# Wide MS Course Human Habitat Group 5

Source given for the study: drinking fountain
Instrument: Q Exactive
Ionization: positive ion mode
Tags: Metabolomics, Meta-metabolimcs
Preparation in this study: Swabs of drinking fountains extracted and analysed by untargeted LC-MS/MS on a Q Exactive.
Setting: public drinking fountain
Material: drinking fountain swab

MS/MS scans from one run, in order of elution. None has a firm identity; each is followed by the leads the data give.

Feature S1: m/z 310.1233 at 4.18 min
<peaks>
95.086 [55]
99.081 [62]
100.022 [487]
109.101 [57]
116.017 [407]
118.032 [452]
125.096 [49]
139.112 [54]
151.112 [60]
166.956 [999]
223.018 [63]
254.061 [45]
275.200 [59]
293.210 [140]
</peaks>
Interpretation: Fragments with one fitting formula: 109.101 C8H13+, 99.081 C6H11O+, 95.086 C7H11+.

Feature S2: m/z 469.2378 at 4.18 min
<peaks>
81.070 [288] = C6H9+
83.086 [294] = C6H11+
93.070 [231] = C7H9+
97.102 [734] = C7H13+
107.086 [413] = C8H11+
109.101 [194] = C8H13+
125.096 [988]
133.101 [502]
161.096 [313] = C11H13O+
179.106 [196] = C11H15O2+
189.115 [625]
225.111 [216]
227.127 [475] = C12H19O4+
469.240 [999] = C22H38NaO9+ precursor
</peaks>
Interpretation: Best ion formula, uncertain: C22H38NaO9+.

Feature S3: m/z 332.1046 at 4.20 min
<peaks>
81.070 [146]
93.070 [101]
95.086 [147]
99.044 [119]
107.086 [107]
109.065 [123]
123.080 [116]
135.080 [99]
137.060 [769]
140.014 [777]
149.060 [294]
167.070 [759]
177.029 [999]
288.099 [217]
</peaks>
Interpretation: Fragments with one fitting formula: 109.065 C7H9O+, 107.086 C8H11+, 99.044 C5H7O2+, 95.086 C7H11+, 93.070 C7H9+, 81.070 C6H9+.

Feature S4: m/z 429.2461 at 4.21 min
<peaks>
81.070 [384] = C6H9+
93.070 [328] = C7H9+
95.086 [320] = C7H11+
97.102 [664] = C7H13+
107.086 [429] = C8H11+
121.101 [517]
125.096 [976]
133.065 [999] = C9H9O+
139.112 [586] = C9H15O+
189.113 [452]
203.127 [410] = C10H19O4+
295.226 [361] = C18H31O3+
377.269 [415]
429.248 [580] = C22H37O8+ precursor
</peaks>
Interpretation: The ion is C22H37O8+. This scan alone may not settle the call.

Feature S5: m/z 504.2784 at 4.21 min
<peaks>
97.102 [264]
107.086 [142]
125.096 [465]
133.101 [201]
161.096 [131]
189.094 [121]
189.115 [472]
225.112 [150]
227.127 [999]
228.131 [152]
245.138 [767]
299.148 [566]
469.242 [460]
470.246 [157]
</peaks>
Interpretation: Neutral losses: H2O + NH3 to 469.242. Fragments with one fitting formula: 107.086 C8H11+, 97.102 C7H13+.

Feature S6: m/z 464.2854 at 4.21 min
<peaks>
97.102 [245] = C7H13+
107.086 [189] = C8H11+
121.101 [212]
125.096 [430]
139.112 [304] = C9H15O+
189.112 [430] = C9H17O4+
203.127 [360] = C10H19O4+
227.127 [413] = C12H19O4+
241.143 [471] = C13H21O4+
245.138 [999] = C12H21O5+
249.109 [332]
259.153 [528] = C13H23O5+
411.238 [196] = C22H35O7+ (2 H2O + NH3 lost)
429.248 [428] = C22H37O8+ (H2O + NH3 lost)
</peaks>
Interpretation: Best ion formula, uncertain: C22H42NO9+.

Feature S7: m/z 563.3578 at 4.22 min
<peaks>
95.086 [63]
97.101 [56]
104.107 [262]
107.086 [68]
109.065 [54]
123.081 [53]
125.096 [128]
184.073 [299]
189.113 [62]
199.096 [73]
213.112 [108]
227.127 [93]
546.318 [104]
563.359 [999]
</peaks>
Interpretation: Fragments with one fitting formula: 109.065 C7H9O+, 107.086 C8H11+, 104.107 C5H14NO+, 97.101 C7H13+, 95.086 C7H11+. Often a marker: 104.107 (choline); isomers are possible.

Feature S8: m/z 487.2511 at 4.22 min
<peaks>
81.070 [180] = C6H9+
83.086 [178] = C6H11+
93.070 [186] = C7H9+
97.102 [412] = C7H13+
107.086 [291] = C8H11+
109.101 [219] = C8H13+
125.096 [722]
133.101 [338]
161.096 [197] = C11H13O+
189.115 [515]
227.127 [999] = C12H19O4+
245.142 [581]
299.148 [423] = C15H23O6+
469.242 [317] = C24H37O9+ (H2O lost)
</peaks>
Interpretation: Best ion formula, uncertain: C24H39O10+.

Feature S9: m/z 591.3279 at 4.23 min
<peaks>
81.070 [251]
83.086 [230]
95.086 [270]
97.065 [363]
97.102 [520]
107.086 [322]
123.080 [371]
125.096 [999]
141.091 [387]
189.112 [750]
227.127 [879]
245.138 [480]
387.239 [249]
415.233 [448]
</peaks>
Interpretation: Fragments with one fitting formula: 141.091 C8H13O2+, 107.086 C8H11+, 97.102 C7H13+, 97.065 C6H9O+, 95.086 C7H11+, 83.086 C6H11+, 81.070 C6H9+. Ranked ion formulas (unconfirmed): C31H47N2O9+, score 0.41.

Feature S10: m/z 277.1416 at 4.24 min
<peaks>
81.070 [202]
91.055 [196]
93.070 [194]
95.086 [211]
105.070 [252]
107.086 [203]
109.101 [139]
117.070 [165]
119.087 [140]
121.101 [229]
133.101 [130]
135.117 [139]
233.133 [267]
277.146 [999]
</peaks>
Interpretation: Fragments with one fitting formula: 135.117 C10H15+, 117.070 C9H9+, 109.101 C8H13+, 107.086 C8H11+, 105.070 C8H9+, 95.086 C7H11+, 93.070 C7H9+, 91.055 C7H7+, 81.070 C6H9+. Often a marker: 91.055 (benzyl or tropylium); isomers are possible.

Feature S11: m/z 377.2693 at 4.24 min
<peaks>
85.065 [400] = C5H9O+
93.070 [458] = C7H9+
95.086 [566] = C7H11+
99.044 [444] = C5H7O2+
107.086 [680] = C8H11+
109.065 [402] = C7H9O+
119.086 [383] = C9H11+
121.101 [434]
123.081 [497]
125.096 [999]
127.112 [485] = C8H15O+
147.117 [386] = C11H15+
155.107 [452] = C9H15O2+
209.117 [490] = C12H17O3+
</peaks>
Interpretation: Best ion formula, uncertain: C23H37O4+. This scan alone may not settle the call.

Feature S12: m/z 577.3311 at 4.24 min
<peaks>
81.070 [121] = C6H9+
95.050 [183] = C6H7O+
95.086 [117] = C7H11+
97.065 [117] = C6H9O+
97.102 [157] = C7H13+
107.086 [152] = C8H11+
125.096 [327]
139.075 [126] = C8H11O2+
143.085 [174] = C11H11+
189.112 [181] = C9H17O4+
201.127 [207] = C14H17O+
227.127 [160] = C12H19O4+
387.238 [200] = C20H35O7+
577.334 [999] = C30H50NaO9+ precursor
</peaks>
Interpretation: Best ion formula, uncertain: C30H50NaO9+. The call may need more than this one scan.

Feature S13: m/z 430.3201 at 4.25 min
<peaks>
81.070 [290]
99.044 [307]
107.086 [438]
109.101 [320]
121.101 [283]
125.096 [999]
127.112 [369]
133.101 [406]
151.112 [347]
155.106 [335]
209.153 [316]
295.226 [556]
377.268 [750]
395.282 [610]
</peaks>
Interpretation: Neutral losses: H2O + NH3 to 395.282. Fragments with one fitting formula: 151.112 C10H15O+, 127.112 C8H15O+, 109.101 C8H13+, 107.086 C8H11+, 99.044 C5H7O2+, 81.070 C6H9+.

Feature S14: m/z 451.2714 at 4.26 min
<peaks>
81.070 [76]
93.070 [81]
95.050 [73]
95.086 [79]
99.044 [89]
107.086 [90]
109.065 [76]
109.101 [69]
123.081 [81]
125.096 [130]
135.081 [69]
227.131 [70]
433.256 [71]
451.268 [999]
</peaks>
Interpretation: Best ion formula, uncertain: C21H40NO9+. What was isolated is the M+1 isotope of that ion.

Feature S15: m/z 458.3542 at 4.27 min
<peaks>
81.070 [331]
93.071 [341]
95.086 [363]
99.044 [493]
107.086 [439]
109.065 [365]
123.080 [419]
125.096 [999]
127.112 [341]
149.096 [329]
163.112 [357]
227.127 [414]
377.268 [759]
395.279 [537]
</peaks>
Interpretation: Fragments with one fitting formula: 127.112 C8H15O+, 109.065 C7H9O+, 107.086 C8H11+, 99.044 C5H7O2+, 95.086 C7H11+, 81.070 C6H9+.

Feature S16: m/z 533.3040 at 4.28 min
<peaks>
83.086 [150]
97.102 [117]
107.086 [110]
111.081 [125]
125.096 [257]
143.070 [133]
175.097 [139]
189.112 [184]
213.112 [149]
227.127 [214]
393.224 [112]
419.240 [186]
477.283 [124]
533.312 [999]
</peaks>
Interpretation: Fragments with one fitting formula: 111.081 C7H11O+, 107.086 C8H11+, 97.102 C7H13+, 83.086 C6H11+.

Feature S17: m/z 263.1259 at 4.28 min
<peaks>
81.070 [33] = C6H9+
95.049 [55] = C6H7O+
99.044 [94] = C5H7O2+
107.049 [37] = C7H7O+
107.086 [37] = C8H11+
109.065 [35] = C7H9O+
123.044 [50] = C7H7O2+
133.065 [71] = C9H9O+
151.075 [101] = C9H11O2+
163.112 [147] = C11H15O+
175.075 [36] = C11H11O2+ (C2H9NaO2 lost)
193.086 [148] = C11H13O3+ (C2H7NaO lost)
205.122 [51] = C13H17O2+ (H3NaO2 lost)
263.125 [999] = C13H20NaO4+ precursor
</peaks>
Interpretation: Best ion formula, uncertain: C13H20NaO4+.

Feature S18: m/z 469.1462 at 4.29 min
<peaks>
81.070 [28] = C6H9+
83.086 [29] = C6H11+
93.070 [26] = C7H9+
97.102 [64] = C7H13+
99.044 [23] = C5H7O2+
107.086 [34] = C8H11+
109.101 [23] = C8H13+
125.096 [86]
133.101 [48]
161.096 [26] = C11H13O+
189.114 [46]
227.127 [42] = C12H19O4+
233.078 [32] = C11H14NaO4+
469.146 [999] = C23H26NaO9+ precursor
</peaks>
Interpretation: Best ion formula, uncertain: C23H26NaO9+.

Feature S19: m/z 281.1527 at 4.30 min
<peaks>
107.049 [682] = C7H7O+
117.070 [299] = C9H9+
123.044 [221] = C7H7O2+
133.065 [727] = C9H9O+
147.080 [250] = C10H11O+
187.111 [221] = C13H15O+ (C6H6O lost)
197.059 [128] = C13H9O2+ (C6H12 lost)
199.075 [175] = C13H11O2+ (C6H10 lost)
211.075 [999] = C14H11O2+ (C5H10 lost)
212.078 [172]
213.091 [193] = C14H13O2+ (C5H8 lost)
225.091 [271] = C15H13O2+ (C4H8 lost)
239.106 [148] = C16H15O2+ (C3H6 lost)
281.153 [679] = C19H21O2+ precursor
</peaks>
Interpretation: Ion C19H21O2+, likely [M+H]+ of C19H20O2; structure open.
Possible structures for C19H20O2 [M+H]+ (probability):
- Oc1ccc2cc1Oc1ccc(cc1)CCCC=CCC2, p=0.46
- other, p=0.54

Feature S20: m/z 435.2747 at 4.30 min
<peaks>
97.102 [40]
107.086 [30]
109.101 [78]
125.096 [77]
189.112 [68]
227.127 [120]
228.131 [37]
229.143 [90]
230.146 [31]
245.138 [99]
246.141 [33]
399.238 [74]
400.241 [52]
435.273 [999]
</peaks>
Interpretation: Ranked ion formulas (unconfirmed): C25H39O6+, score 0.86. If C25H39O6+: fragments: 245.138 C12H21O5+, 229.143 C12H21O4+, 227.127 C12H19O4+, 189.112 C9H17O4+, 109.101 C8H13+, 107.086 C8H11+, 97.102 C7H13+.

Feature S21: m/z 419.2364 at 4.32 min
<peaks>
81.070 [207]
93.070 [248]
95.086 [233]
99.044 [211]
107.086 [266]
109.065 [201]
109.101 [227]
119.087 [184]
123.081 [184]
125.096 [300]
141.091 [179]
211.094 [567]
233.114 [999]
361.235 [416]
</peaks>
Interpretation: Fragments with one fitting formula: 109.101 C8H13+, 109.065 C7H9O+, 107.086 C8H11+, 99.044 C5H7O2+, 95.086 C7H11+, 93.070 C7H9+, 81.070 C6H9+.

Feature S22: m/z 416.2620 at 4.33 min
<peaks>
97.102 [405] = C7H13+
99.044 [817] = C5H7O2+
101.060 [341] = C5H9O2+
109.101 [490] = C8H13+
125.096 [596]
133.101 [420]
167.070 [619] = C9H11O3+
175.111 [484] = C12H15O+
181.049 [401] = C9H9O4+
189.112 [487] = C9H17O4+
193.122 [686] = C12H17O2+
211.133 [999] = C12H19O3+
227.127 [614] = C12H19O4+
399.238 [429] = C21H35O7+ (NH3 lost)
</peaks>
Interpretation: Ion C21H38NO7+, likely [M+NH4]+ of C21H34O7; structure open.

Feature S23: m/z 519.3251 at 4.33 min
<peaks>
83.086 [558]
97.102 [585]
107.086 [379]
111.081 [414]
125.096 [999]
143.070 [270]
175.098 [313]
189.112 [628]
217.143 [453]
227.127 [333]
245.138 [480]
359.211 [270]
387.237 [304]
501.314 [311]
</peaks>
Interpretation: Neutral losses: H2O to 501.314. Fragments with one fitting formula: 143.070 C7H11O3+, 111.081 C7H11O+, 107.086 C8H11+, 97.102 C7H13+, 83.086 C6H11+.

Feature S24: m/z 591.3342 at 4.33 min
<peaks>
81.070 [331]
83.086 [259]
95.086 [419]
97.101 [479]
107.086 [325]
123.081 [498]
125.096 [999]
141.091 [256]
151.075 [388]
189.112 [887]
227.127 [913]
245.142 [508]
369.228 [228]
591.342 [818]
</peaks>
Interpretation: Fragments with one fitting formula: 107.086 C8H11+, 97.101 C7H13+, 95.086 C7H11+, 83.086 C6H11+, 81.070 C6H9+. Ranked ion formulas (unconfirmed): C29H51O12+, score 0.09.

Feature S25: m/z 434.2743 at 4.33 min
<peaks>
97.102 [246] = C7H13+
107.086 [122] = C8H11+
109.101 [454] = C8H13+
125.096 [477]
171.101 [104] = C9H15O3+
173.117 [240] = C9H17O3+
189.112 [481] = C9H17O4+
227.127 [999] = C12H19O4+
228.131 [156]
229.143 [673] = C12H21O4+
245.138 [669] = C12H21O5+
246.141 [109]
399.237 [701] = C21H35O7+ (H2O + NH3 lost)
400.241 [218]
</peaks>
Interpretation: Ion C21H40NO8+, likely [M+NH4]+ of C21H36O8; structure open.

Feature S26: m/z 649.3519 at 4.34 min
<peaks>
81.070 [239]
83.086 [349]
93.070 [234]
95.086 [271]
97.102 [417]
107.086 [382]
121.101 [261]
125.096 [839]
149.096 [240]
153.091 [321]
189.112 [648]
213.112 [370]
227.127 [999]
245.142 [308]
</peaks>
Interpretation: Fragments with one fitting formula: 107.086 C8H11+, 97.102 C7H13+, 95.086 C7H11+, 93.070 C7H9+, 83.086 C6H11+, 81.070 C6H9+.

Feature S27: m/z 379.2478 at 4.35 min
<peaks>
81.070 [325] = C6H9+
93.070 [469] = C7H9+
95.086 [408] = C7H11+
99.044 [355] = C5H7O2+
107.086 [524] = C8H11+
109.065 [344] = C7H9O+
119.086 [346] = C9H11+
121.101 [428]
123.080 [329]
125.096 [498]
149.096 [339]
183.138 [359] = C11H19O2+
209.117 [999] = C12H17O3+
379.251 [507] = C22H35O5+ precursor
</peaks>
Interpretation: Ion C22H35O5+, likely [M+H]+ of C22H34O5; structure open.

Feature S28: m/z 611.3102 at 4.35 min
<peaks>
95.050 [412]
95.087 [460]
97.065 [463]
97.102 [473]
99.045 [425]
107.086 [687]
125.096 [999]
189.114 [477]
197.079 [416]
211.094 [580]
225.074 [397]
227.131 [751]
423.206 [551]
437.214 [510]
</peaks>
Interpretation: Fragments with one fitting formula: 107.086 C8H11+, 99.045 C5H7O2+, 97.102 C7H13+, 97.065 C6H9O+, 95.050 C6H7O+.

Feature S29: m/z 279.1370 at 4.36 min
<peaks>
81.070 [117] = C6H9+
95.086 [128] = C7H11+
103.055 [152] = C8H7+
105.070 [118] = C8H9+
107.049 [360] = C7H7O+
107.086 [120] = C8H11+
109.065 [172] = C7H9O+
117.070 [121] = C9H9+
131.049 [999] = C9H7O+
132.057 [661] = C9H8O+•
133.066 [166] = C9H9O+
225.091 [144] = C15H13O2+ (C4H6 lost)
237.091 [303] = C16H13O2+ (C3H6 lost)
279.137 [870] = C19H19O2+ precursor
</peaks>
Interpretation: Best ion formula, uncertain: C19H19O2+.
